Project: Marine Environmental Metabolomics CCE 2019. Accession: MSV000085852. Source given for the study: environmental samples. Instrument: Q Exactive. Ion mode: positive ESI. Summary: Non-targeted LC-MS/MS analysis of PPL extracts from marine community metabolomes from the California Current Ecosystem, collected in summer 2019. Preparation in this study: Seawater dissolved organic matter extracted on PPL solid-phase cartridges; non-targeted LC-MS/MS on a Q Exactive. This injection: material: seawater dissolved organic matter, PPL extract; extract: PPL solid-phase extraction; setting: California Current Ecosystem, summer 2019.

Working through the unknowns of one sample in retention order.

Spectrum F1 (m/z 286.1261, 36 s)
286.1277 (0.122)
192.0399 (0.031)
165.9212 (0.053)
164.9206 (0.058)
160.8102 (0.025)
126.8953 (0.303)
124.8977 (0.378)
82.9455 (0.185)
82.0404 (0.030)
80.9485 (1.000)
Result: Ion formula probably C11H21NNaO6+. This ion alone may not settle the call. Much of the strong signal is not assigned to this ion.

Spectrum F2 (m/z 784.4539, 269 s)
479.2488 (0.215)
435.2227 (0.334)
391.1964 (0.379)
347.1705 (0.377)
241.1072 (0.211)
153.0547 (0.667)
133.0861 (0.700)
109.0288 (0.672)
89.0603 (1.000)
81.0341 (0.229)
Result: Small ions: 109.0288 C6H5O2+, 89.0603 C4H9O2+, 81.0341 C5H5O+. Often a marker: 89.0603 (polyethylene glycol unit); isomers are possible.

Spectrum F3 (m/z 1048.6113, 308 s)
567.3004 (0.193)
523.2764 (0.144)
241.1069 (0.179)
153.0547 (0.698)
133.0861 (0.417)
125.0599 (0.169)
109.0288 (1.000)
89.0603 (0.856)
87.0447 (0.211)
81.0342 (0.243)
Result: Small ions: 109.0288 C6H5O2+, 89.0603 C4H9O2+, 87.0447 C4H7O2+, 81.0342 C5H5O+. Often a marker: 89.0603 (polyethylene glycol unit); isomers are possible.

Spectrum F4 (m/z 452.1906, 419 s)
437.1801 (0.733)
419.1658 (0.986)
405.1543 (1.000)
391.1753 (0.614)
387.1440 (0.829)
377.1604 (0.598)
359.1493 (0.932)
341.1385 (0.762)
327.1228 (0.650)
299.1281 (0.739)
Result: Reads as metal adduct ion.

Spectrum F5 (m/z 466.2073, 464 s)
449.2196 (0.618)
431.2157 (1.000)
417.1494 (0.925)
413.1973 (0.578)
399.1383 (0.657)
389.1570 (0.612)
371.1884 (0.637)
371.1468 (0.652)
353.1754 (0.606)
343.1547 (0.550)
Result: Ion formula C23H32NO9+; adduct and structure open.

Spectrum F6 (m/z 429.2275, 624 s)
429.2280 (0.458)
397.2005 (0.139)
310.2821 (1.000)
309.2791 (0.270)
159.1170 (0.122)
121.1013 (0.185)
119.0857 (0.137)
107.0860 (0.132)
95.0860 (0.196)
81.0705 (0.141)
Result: Ion formula probably C25H33O6+.

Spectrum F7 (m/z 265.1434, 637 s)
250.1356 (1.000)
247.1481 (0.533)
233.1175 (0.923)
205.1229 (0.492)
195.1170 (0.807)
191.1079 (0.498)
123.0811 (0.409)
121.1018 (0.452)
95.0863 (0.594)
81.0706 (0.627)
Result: Ion formula C15H21O4+; adduct and structure open.
Fragment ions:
  m/z 233.1175 C14H17O3+ (CH4O lost)
  m/z 205.1229 C13H17O2+ (C2H4O2 lost)
  m/z 191.1079 C12H15O2+ (C3H6O2 lost)
  m/z 123.0811 C8H11O+
  m/z 121.1018 C9H13+
  m/z 95.0863 C7H11+
  m/z 81.0706 C6H9+

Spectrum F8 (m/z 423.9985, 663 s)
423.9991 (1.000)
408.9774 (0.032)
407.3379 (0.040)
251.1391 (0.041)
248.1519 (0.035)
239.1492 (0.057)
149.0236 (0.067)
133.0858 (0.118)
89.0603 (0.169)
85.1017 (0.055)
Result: Small ions: 89.0603 C4H9O2+, 85.1017 C6H13+. Often a marker: 89.0603 (polyethylene glycol unit); isomers are possible.

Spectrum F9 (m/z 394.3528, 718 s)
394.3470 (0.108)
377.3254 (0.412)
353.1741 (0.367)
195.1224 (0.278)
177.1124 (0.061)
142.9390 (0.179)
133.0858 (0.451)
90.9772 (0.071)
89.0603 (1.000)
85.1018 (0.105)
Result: Ion C21H48NO5+, likely [M+NH4]+ of C21H44O5; structure open. Class: Organooxygen compounds. This scan alone may not settle the call.
Fragment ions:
  m/z 85.1018 C6H13+
Candidates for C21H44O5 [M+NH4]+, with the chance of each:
  2-[2-[2-(2-tridecoxyethoxy)ethoxy]ethoxy]ethanol, CCCCCCCCCCCCCOCCOCCOCCOCCO (12%)
  2-[2-[2-(2-tridecan-7-yloxyethoxy)ethoxy]ethoxy]ethanol, CCCCCCC(CCCCCC)OCCOCCOCCOCCO (6%)
  CCCCCCCCCCCC(C)OCCOCCOCCOCCO (in silico) (4%)
  not listed (78%)
